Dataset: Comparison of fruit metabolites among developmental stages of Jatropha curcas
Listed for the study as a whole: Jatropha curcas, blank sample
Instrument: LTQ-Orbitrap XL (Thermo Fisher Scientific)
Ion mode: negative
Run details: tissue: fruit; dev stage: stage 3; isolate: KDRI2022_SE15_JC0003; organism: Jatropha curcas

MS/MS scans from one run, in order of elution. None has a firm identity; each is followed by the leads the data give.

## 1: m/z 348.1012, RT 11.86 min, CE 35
207.0559: 999 <C13H7N2O->
304.0312: 857
Assignment: Tentatively Ampicillin, CC1(C)SC2C(NC(=O)C(N)c3ccccc3)C(=O)N2C1C(=O)O or a related isomer (C16H19N3O4S, [M-H]-). A better scan would help confirm this. Confidence 0.56.
Structure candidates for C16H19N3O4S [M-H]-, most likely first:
- Ampicillin, CC1(C)SC2C(NC(=O)C(N)c3ccccc3)C(=O)N2C1C(=O)O 0.56
- CC1(C)SC2CN(NC(=O)Cc3ccccc3)C(=O)N2C1C(=O)O 0.06
- Penicillin T, CC1(C)SC2C(NC(=O)Cc3ccc(N)cc3)C(=O)N2C1C(=O)O 0.06
- cephradine, CC1=C(C(=O)O)N2C(=O)C(NC(=O)C(N)C3=CCC=CC3)C2SC1 0.04
- other 0.28

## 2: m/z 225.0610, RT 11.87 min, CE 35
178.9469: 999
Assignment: Best ion formula, uncertain: C7H13O8-. A better scan would help confirm this. Some main peaks are unassigned, so the spectrum may be mixed.

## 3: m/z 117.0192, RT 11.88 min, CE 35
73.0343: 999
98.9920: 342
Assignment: The ion is C4H5O4-. A better scan would help confirm this. Some main peaks are unassigned, so the spectrum may be mixed.
